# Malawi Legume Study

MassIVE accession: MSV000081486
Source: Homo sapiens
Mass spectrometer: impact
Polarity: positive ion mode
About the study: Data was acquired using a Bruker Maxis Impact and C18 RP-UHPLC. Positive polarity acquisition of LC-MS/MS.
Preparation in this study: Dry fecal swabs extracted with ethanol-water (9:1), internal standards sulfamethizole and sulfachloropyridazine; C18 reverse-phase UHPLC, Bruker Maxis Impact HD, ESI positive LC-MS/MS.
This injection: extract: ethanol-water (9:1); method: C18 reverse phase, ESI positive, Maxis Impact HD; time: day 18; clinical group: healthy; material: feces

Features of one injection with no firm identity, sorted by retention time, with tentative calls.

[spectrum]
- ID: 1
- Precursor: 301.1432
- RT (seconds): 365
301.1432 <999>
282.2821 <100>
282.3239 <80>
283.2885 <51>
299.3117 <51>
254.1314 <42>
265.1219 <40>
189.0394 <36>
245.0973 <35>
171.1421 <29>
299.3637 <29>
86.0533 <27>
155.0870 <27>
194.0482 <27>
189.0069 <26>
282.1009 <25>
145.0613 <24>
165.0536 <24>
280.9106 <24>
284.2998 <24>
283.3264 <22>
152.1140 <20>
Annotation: Best ion formula, uncertain: C16H22NaO4+. This scan alone may not settle the call.

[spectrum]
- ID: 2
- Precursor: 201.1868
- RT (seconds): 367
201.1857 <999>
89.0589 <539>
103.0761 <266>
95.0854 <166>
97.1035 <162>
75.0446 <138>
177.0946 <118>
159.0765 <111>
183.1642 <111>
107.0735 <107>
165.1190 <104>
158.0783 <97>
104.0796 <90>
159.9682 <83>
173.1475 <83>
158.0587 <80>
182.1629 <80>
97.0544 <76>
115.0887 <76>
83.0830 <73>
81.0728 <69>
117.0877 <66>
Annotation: Ion formula C12H25O2+; adduct and structure open. This scan alone may not settle the call.

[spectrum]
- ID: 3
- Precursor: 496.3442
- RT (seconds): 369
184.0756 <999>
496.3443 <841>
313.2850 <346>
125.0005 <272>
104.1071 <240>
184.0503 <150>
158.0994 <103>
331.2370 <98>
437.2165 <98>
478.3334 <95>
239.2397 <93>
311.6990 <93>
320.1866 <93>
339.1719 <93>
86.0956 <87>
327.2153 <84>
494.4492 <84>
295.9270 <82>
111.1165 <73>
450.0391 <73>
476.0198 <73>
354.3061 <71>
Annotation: Ion formula C24H51NO7P+; adduct and structure open. This scan alone may not settle the call. Estimated probability 0.96.
Peak assignments: 86.0956 C5H12N+; 104.1071 C5H14NO+; 111.1165 C8H15+; 125.0005 C2H6O4P+; 184.0756 C12H10NO+; 496.3443 C24H51NO7P+ (precursor)

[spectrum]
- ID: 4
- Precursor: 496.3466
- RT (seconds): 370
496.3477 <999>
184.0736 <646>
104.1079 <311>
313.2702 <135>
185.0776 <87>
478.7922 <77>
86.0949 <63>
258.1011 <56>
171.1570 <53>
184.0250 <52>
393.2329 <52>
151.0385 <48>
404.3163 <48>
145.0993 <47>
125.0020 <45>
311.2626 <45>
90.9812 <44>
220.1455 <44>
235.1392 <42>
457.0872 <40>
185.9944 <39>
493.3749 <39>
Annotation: By mass alone: 104.1079 C5H14NO+. Often a marker: 104.1079 (choline); isomers are possible.

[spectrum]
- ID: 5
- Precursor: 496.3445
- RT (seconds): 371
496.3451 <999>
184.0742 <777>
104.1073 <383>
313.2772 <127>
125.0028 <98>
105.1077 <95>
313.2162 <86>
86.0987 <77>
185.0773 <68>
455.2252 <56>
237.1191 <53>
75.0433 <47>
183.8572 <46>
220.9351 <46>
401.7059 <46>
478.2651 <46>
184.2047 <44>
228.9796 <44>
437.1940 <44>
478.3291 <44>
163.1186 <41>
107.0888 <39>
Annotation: By mass alone: 104.1073 C5H14NO+, 75.0433 C3H7O2+. Often a marker: 104.1073 (choline); isomers are possible. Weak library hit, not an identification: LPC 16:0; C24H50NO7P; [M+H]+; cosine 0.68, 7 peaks.

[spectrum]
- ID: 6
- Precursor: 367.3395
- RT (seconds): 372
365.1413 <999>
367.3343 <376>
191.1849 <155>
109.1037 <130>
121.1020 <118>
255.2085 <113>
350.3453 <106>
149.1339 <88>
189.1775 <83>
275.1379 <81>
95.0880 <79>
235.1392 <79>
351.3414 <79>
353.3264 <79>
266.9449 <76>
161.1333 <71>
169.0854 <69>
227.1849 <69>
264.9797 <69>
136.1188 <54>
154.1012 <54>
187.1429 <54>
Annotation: Best ion formula, uncertain: C27H43+. This scan alone may not settle the call. Much of the strong signal is not assigned to this ion.

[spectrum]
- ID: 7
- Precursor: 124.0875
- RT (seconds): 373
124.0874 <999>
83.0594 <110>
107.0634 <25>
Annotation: Best ion formula, uncertain: C6H10N3+. This scan alone may not settle the call. Estimated probability 0.70.
Peak assignments: 83.0594 C4H7N2+ loss of C2H3N; 124.0874 C6H10N3+ (precursor)

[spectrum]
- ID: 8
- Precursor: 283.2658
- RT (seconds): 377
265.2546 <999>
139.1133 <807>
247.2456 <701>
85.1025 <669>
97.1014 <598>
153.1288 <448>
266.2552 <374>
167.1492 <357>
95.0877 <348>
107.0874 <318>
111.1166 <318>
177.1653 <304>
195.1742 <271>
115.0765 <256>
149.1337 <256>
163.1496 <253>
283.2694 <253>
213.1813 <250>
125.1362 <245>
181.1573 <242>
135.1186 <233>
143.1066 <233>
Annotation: Ion formula C18H35O2+; adduct and structure open. This scan alone may not settle the call.

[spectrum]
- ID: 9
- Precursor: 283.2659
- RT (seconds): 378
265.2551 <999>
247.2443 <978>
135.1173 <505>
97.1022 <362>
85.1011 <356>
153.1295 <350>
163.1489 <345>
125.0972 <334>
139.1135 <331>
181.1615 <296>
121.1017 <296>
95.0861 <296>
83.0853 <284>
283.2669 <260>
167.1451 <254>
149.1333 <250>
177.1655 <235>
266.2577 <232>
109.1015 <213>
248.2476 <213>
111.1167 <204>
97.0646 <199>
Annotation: Ion formula C18H35O2+; adduct and structure open. This scan alone may not settle the call.

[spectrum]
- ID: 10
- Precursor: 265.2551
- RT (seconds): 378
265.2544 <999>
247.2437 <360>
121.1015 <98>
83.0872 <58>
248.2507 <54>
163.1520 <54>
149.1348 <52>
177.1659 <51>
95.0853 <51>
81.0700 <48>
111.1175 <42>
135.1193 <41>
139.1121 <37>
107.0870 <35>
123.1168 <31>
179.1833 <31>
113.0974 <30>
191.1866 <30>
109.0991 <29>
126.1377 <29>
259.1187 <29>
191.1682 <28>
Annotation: Best ion formula, uncertain: C18H33O+. This scan alone may not settle the call. Estimated probability 0.90.
Peak assignments: 81.0700 C6H9+ loss of C12H24O; 95.0853 C7H11+ loss of C11H22O; 111.1175 C8H15+ loss of C10H18O; 113.0974 C7H13O+ loss of C11H20; 121.1015 C9H13+ loss of C9H20O; 123.1168 C9H15+ loss of C9H18O; 139.1121 C9H15O+ loss of C9H18; 247.2437 C18H31+ loss of H2O; 265.2544 C18H33O+ (precursor)

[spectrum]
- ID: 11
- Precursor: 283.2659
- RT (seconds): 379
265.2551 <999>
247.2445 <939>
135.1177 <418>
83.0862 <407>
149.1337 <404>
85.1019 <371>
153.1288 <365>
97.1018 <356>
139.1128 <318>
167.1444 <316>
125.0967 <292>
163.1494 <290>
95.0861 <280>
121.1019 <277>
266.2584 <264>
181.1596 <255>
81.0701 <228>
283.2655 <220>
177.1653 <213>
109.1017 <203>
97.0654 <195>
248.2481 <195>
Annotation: Ion formula C18H35O2+; adduct and structure open. Estimated probability 1.00.
Peak assignments: 81.0701 C6H9+; 83.0862 C6H11+; 85.1019 C6H13+ loss of C12H22O2; 95.0861 C7H11+ loss of C11H24O2; 97.0654 C6H9O+ loss of C12H26O; 97.1018 C7H13+ loss of C11H22O2; 109.1017 C8H13+ loss of C10H22O2; 121.1019 C9H13+ loss of C9H22O2; 125.0967 C8H13O+ loss of C10H22O; 135.1177 C10H15+ loss of C8H20O2; 139.1128 C9H15O+ loss of C9H20O; 149.1337 C11H17+ loss of C7H18O2; 167.1444 C11H19O+ loss of C7H16O; 181.1596 C12H21O+ loss of C6H14O; 283.2655 C18H35O2+ (precursor)

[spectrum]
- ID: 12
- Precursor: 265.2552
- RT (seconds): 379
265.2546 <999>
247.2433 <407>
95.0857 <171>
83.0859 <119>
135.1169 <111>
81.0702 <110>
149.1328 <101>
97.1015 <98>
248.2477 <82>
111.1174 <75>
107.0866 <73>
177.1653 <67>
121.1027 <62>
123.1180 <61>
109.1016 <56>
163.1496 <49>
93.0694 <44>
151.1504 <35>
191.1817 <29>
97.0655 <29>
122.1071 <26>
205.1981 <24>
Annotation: Best ion formula, uncertain: C18H33O+. This scan alone may not settle the call. Estimated probability 0.86.
Peak assignments: 81.0702 C6H9+ loss of C12H24O; 83.0859 C6H11+ loss of C12H22O; 93.0694 C7H9+ loss of C11H24O; 95.0857 C7H11+ loss of C11H22O; 97.0655 C6H9O+ loss of C12H24; 97.1015 C7H13+ loss of C11H20O; 107.0866 C8H11+ loss of C10H22O; 109.1016 C8H13+ loss of C10H20O; 111.1174 C8H15+ loss of C10H18O; 123.1180 C9H15+ loss of C9H18O; 135.1169 C10H15+ loss of C8H18O; 149.1328 C11H17+ loss of C7H16O; 247.2433 C18H31+ loss of H2O; 265.2546 C18H33O+ (precursor)

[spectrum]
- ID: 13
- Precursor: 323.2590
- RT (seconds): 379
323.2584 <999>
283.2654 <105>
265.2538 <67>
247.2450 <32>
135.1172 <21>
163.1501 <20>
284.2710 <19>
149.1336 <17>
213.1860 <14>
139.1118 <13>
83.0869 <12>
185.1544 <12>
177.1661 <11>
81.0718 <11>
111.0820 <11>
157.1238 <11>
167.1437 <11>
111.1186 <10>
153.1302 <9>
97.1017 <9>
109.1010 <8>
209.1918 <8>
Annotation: Best ion formula, uncertain: C18H36NaO3+. Estimated probability 0.85.
Peak assignments: 97.1017 C7H13+; 109.1010 C8H13+; 135.1172 C10H15+ loss of C8H21NaO3; 139.1118 C9H15O+ loss of C9H21NaO2; 149.1336 C11H17+ loss of C7H19NaO3; 167.1437 C11H19O+ loss of C7H17NaO2; 185.1544 C11H21O2+ loss of C7H15NaO; 209.1918 C14H25O+ loss of C4H11NaO2; 213.1860 C13H25O2+ loss of C5H11NaO; 265.2538 C18H33O+ loss of H3NaO2; 283.2654 C18H35O2+ loss of HNaO; 323.2584 C18H36NaO3+ (precursor)

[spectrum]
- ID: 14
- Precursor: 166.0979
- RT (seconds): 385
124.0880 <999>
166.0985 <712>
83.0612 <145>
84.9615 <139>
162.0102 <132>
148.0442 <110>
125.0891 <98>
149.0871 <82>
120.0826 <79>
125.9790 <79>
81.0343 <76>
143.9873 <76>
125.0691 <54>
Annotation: Best ion formula, uncertain: C8H12N3O+.

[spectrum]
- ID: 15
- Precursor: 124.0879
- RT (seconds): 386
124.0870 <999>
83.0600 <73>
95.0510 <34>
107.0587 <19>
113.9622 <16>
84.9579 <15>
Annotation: Best ion formula, uncertain: C6H10N3+.
